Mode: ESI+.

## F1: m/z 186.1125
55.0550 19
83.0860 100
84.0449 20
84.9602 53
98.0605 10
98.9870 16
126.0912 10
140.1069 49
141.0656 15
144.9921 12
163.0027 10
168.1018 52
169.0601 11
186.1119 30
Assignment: Likely formula C9H15NO3 ([M+H]+, ion C9H16NO3+). Class: Carboxylic acids and derivatives. RT 7.9 min.
Peaks: m/z 186.1119 precursor; m/z 168.1018 C9H14NO2+ loss of H2O; m/z 140.1069 C8H14NO+ loss of CH2O2; m/z 126.0912 C7H12NO+ loss of C2H4O2; m/z 98.0605 C5H8NO+ loss of C4H8O2; m/z 84.0449 C4H6NO+; m/z 83.0860 C6H11+; m/z 55.0550 C4H7+

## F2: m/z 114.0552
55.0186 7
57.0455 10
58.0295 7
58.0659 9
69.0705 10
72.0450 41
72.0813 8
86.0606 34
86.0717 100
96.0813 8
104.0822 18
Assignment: Likely formula C5H7NO2 ([M+H]+, ion C5H8NO2+). RT 8.0 min.

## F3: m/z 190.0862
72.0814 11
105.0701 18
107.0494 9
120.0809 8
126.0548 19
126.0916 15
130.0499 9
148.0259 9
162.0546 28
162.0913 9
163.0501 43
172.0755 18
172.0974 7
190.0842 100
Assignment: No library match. Formula: undetermined. Precursor loses H2O to 172.0755, CO to 162.0913, C2H4 to 162.0546. Low-mass fragments fit 126.0916 C7H12NO+, 120.0809 C8H10N+, 107.0494 C7H7O+, 105.0701 C8H9+, 72.0814 C4H10N+. RT 8.0 min.

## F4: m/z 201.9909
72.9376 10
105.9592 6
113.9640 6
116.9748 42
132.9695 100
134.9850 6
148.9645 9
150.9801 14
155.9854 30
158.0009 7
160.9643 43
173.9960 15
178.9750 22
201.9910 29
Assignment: Reads as inorganic or metal-containing ion. RT 7.9 min.

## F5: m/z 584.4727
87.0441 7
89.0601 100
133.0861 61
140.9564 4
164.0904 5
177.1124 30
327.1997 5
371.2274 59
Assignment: Tentatively CCCCCCCCCCCCCCOCCOCCOCCOCCOCCOCCOCCOCCO or a related isomer (C30H62O9, [M+NH4]+). Class: Organooxygen compounds. RT 7.9 min.
Peaks: m/z 371.2274 C16H35O9+; m/z 177.1124 C8H17O4+; m/z 133.0861 C6H13O3+; m/z 89.0601 C4H9O2+; m/z 87.0441 C4H7O2+
Chance of each structure for C30H62O9 [M+NH4]+: 0.60 CCCCCCCCCCCCCCOCCOCCOCCOCCOCCOCCOCCOCCO; 0.40 something else

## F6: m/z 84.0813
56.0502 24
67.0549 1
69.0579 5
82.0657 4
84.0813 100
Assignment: Likely formula C5H9N ([M+H]+, ion C5H10N+). RT 7.9 min.
Peaks: m/z 84.0813 precursor; m/z 67.0549 C5H7+ loss of NH3; m/z 56.0502 C3H6N+ loss of C2H4
Chance of each structure for C5H9N [M+H]+: 0.13 Pentanenitrile, CCCCC#N; 0.04 N-ethylcyclopropen-1-amine, CCNC1=CC1; 0.83 something else

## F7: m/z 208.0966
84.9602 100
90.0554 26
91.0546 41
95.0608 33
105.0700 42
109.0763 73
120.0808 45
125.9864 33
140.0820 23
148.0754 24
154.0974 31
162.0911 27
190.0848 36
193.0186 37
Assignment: Likely formula C11H13NO3 ([M+H]+, ion C11H14NO3+). RT 7.9 min.

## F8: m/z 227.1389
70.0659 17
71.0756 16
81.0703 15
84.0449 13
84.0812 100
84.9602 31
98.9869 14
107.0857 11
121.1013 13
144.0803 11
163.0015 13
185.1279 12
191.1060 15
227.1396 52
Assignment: Best ion formula, uncertain: C11H19N2O3+. Class: Carboxylic acids and derivatives. RT 8.0 min.
Peaks: m/z 227.1396 precursor; m/z 185.1279 C9H17N2O2+ loss of C2H2O; m/z 144.0803 C10H10N+ loss of CH9NO3; m/z 121.1013 C9H13+; m/z 107.0857 C8H11+; m/z 84.0812 C5H10N+; m/z 84.0449 C4H6NO+; m/z 81.0703 C6H9+; m/z 70.0659 C4H8N+

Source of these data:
Mass spectrometer: Q Exactive Plus
Run type: standard
Method: positive mode, Q Exactive Plus
Material: carnitine standard
Data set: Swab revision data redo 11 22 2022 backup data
